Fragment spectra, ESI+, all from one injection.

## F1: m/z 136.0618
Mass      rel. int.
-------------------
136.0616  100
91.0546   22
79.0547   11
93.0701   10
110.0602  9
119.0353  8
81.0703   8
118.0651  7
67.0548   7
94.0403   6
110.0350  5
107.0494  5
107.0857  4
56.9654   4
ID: Best ion formula, uncertain: C5H6N5+. Retention time: 0.3 min.

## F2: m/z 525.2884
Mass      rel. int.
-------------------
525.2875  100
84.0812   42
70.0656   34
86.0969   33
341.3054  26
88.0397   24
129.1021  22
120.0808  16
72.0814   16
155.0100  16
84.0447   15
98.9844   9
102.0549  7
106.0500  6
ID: By mass alone: 129.1021 C6H13N2O+, 120.0808 C8H10N+, 106.0500 C3H8NO3+, 102.0549 C4H8NO2+, 88.0397 C3H6NO2+, 86.0969 C5H12N+, 84.0812 C5H10N+, 84.0447 C4H6NO+, 72.0814 C4H10N+, 70.0656 C4H8N+. Retention time: 2.3 min.

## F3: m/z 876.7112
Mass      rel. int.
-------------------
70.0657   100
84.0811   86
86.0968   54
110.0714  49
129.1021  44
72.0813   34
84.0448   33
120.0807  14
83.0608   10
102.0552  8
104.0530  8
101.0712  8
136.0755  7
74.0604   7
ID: By mass alone: 129.1021 C6H13N2O+, 120.0807 C8H10N+, 110.0714 C5H8N3+, 102.0552 C4H8NO2+, 101.0712 C4H9N2O+, 86.0968 C5H12N+, 84.0811 C5H10N+, 84.0448 C4H6NO+, 83.0608 C4H7N2+, 74.0604 C3H8NO+, 72.0813 C4H10N+, 70.0657 C4H8N+. Retention time: 2.3 min.

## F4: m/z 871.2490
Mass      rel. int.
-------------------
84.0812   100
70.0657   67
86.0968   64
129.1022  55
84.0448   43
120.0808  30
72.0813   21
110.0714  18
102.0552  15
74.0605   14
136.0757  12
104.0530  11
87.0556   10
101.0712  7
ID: By mass alone: 136.0757 C8H10NO+, 129.1022 C6H13N2O+, 120.0808 C8H10N+, 110.0714 C5H8N3+, 102.0552 C4H8NO2+, 101.0712 C4H9N2O+, 87.0556 C3H7N2O+, 86.0968 C5H12N+, 84.0812 C5H10N+, 84.0448 C4H6NO+, 74.0605 C3H8NO+, 72.0813 C4H10N+, 70.0657 C4H8N+. Retention time: 2.4 min.

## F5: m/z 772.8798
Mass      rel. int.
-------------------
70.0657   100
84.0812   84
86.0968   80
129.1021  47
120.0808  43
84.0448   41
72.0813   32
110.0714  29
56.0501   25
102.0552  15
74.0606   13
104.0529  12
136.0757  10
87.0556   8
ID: By mass alone: 136.0757 C8H10NO+, 129.1021 C6H13N2O+, 120.0808 C8H10N+, 110.0714 C5H8N3+, 102.0552 C4H8NO2+, 87.0556 C3H7N2O+, 86.0968 C5H12N+, 84.0812 C5H10N+, 84.0448 C4H6NO+, 74.0606 C3H8NO+, 72.0813 C4H10N+, 70.0657 C4H8N+, 56.0501 C3H6N+. Retention time: 2.4 min.

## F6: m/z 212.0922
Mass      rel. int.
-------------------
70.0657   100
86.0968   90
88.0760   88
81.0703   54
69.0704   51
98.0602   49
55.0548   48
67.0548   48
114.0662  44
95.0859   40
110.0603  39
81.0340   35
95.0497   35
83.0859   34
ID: Best ion formula, uncertain: C10H14NO4+. Confidence 0.80. Retention time: 2.4 min.
Peak assignments: 110.0603: C6H8NO+; 98.0602: C5H8NO+; 95.0859: C7H11+; 95.0497: C6H7O+; 88.0760: C4H10NO+; 83.0859: C6H11+; 81.0703: C6H9+; 81.0340: C5H5O+; 70.0657: C4H8N+; 69.0704: C5H9+; 67.0548: C5H7+; 55.0548: C4H7+

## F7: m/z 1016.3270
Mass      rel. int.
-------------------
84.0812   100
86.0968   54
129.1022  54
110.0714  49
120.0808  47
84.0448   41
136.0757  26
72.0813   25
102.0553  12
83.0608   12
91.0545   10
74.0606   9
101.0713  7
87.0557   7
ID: By mass alone: 136.0757 C8H10NO+, 129.1022 C6H13N2O+, 120.0808 C8H10N+, 110.0714 C5H8N3+, 102.0553 C4H8NO2+, 101.0713 C4H9N2O+, 91.0545 C7H7+, 87.0557 C3H7N2O+, 86.0968 C5H12N+, 84.0812 C5H10N+, 84.0448 C4H6NO+, 83.0608 C4H7N2+, 74.0606 C3H8NO+, 72.0813 C4H10N+. Retention time: 2.4 min.

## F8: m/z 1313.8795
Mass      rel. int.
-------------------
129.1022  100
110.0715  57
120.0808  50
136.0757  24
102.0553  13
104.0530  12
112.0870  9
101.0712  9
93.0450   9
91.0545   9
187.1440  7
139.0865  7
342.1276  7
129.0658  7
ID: By mass alone: 139.0865 C7H11N2O+, 136.0757 C8H10NO+, 129.1022 C6H13N2O+, 129.0658 C5H9N2O2+, 120.0808 C8H10N+, 112.0870 C5H10N3+, 110.0715 C5H8N3+, 102.0553 C4H8NO2+, 101.0712 C4H9N2O+, 93.0450 C5H5N2+, 91.0545 C7H7+. Retention time: 2.4 min.

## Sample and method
Mass spectrometer: Q Exactive Plus
Preparation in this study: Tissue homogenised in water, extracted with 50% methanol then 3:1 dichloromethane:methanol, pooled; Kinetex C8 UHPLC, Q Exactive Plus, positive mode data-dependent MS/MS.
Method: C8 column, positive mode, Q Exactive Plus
Run type: pooled QC
Project: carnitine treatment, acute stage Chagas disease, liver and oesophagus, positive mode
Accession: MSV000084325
